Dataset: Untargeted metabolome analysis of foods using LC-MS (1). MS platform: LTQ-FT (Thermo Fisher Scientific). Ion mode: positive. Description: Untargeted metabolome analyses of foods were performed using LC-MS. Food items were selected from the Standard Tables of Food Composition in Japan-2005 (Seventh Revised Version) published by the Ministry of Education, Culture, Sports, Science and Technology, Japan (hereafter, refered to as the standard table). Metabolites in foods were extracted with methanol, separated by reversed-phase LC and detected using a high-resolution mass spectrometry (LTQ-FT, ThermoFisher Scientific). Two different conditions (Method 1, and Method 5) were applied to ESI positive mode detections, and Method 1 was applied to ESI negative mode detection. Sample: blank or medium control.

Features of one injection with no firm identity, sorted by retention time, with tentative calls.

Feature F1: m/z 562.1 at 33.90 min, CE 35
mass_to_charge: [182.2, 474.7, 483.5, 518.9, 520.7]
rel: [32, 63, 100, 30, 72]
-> Reads as inorganic or metal-containing ion. Estimated probability 0.65. The spectrum may be mixed.

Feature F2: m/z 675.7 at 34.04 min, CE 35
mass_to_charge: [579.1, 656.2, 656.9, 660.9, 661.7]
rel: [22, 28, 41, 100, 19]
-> Reads as inorganic or metal-containing ion. Estimated probability 0.65.

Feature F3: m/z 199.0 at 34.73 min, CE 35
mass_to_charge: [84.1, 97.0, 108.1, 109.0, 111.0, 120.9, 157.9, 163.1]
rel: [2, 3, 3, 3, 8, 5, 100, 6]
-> Reads as inorganic or metal-containing ion. Estimated probability 0.65. The spectrum may be mixed.

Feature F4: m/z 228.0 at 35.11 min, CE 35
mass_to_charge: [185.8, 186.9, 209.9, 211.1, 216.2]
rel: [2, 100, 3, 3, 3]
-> Reads as inorganic or metal-containing ion. Estimated probability 0.65. The spectrum may be mixed.

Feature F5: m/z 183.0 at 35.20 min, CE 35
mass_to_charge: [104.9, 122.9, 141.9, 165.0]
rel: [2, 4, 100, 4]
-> Reads as inorganic or metal-containing ion. Estimated probability 0.65. The spectrum may be mixed.

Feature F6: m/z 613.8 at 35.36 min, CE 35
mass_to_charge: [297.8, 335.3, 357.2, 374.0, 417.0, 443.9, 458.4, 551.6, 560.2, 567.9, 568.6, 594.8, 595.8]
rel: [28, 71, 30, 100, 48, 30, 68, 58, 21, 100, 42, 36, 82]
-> Reads as inorganic or metal-containing ion. Estimated probability 0.65. The spectrum may be mixed.

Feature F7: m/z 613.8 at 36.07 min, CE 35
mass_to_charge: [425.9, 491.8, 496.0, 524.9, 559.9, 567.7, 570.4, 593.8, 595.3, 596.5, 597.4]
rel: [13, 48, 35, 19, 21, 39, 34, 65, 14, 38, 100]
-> Reads as inorganic or metal-containing ion. Estimated probability 0.65. The spectrum may be mixed.

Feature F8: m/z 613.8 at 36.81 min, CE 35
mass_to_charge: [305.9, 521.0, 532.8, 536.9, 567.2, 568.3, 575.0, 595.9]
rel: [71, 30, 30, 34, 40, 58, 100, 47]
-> Reads as inorganic or metal-containing ion. Estimated probability 0.65. The spectrum may be mixed.

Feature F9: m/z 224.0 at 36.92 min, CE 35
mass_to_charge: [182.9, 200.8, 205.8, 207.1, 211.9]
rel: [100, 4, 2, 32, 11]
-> Reads as inorganic or metal-containing ion. Estimated probability 0.65. The spectrum may be mixed.

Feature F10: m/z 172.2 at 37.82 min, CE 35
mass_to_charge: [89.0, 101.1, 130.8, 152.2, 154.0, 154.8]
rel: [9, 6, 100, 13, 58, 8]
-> Best ion formula, uncertain: C10H22NO+.

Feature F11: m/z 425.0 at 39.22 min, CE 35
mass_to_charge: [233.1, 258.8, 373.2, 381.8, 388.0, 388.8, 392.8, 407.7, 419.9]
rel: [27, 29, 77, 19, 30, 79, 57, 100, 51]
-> Reads as inorganic or metal-containing ion. Estimated probability 0.65. The spectrum may be mixed.

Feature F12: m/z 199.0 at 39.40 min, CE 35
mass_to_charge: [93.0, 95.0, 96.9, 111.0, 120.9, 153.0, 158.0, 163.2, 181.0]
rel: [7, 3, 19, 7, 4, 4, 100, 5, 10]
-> Reads as inorganic or metal-containing ion. Estimated probability 0.65. The spectrum may be mixed.

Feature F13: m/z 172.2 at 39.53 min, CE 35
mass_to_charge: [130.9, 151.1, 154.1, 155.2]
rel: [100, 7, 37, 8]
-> Best ion formula, uncertain: C10H22NO+. The spectrum may be mixed.

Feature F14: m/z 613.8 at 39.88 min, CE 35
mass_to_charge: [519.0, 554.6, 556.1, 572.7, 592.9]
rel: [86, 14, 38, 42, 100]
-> Reads as inorganic or metal-containing ion. Estimated probability 0.65. The spectrum may be mixed.

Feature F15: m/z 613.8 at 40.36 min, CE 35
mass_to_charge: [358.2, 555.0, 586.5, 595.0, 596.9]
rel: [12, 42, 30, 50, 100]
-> Reads as inorganic or metal-containing ion. Estimated probability 0.65. The spectrum may be mixed.

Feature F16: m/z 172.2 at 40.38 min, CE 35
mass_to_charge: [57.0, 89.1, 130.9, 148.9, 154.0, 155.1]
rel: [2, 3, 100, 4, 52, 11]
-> Best ion formula, uncertain: C10H22NO+.

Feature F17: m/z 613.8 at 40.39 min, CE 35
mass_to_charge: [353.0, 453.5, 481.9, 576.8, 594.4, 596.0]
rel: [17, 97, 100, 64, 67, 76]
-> Reads as inorganic or metal-containing ion. Estimated probability 0.65.

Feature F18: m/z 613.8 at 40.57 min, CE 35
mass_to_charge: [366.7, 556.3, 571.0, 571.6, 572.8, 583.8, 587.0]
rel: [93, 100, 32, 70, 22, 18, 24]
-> Reads as inorganic or metal-containing ion. Estimated probability 0.65.

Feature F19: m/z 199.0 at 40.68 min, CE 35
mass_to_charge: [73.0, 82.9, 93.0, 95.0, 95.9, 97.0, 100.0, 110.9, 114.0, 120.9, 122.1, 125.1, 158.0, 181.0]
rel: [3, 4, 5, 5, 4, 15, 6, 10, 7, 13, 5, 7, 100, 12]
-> Reads as inorganic or metal-containing ion. Estimated probability 0.65.

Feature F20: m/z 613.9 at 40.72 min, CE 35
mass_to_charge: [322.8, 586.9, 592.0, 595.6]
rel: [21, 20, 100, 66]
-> Reads as inorganic or metal-containing ion. Estimated probability 0.65. The spectrum may be mixed.

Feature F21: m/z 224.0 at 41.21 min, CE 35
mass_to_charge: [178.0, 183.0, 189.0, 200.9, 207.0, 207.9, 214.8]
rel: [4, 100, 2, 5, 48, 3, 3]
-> Reads as inorganic or metal-containing ion. Estimated probability 0.65. The spectrum may be mixed.

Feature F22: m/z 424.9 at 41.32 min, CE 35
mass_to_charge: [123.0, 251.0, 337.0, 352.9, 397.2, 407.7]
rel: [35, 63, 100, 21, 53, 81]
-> Reads as inorganic or metal-containing ion. Estimated probability 0.65. The spectrum may be mixed.

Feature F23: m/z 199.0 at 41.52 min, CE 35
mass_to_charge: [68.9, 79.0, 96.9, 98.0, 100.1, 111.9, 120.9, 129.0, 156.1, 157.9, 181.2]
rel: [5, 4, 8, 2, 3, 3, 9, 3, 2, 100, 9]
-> Reads as inorganic or metal-containing ion. Estimated probability 0.65.

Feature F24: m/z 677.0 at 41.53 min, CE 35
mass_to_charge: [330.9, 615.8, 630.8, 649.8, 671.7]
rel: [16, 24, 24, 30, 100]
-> Reads as inorganic or metal-containing ion. Estimated probability 0.65.

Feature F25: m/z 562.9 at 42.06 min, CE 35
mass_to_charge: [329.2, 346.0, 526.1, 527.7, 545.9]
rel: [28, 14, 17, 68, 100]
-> Reads as inorganic or metal-containing ion. Estimated probability 0.65.

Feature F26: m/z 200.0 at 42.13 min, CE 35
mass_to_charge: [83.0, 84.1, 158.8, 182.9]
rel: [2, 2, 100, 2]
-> Reads as inorganic or metal-containing ion. Estimated probability 0.65.

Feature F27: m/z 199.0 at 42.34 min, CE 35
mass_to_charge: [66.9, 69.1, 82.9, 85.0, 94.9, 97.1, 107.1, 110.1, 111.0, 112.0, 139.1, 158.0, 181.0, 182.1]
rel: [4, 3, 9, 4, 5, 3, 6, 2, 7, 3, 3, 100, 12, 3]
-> Reads as inorganic or metal-containing ion. Estimated probability 0.65.

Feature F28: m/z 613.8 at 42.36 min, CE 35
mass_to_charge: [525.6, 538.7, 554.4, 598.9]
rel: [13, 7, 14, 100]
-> Reads as inorganic or metal-containing ion. Estimated probability 0.65. The spectrum may be mixed.

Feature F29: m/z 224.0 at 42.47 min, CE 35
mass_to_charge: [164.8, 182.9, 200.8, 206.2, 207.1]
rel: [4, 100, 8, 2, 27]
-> Reads as inorganic or metal-containing ion. Estimated probability 0.65.
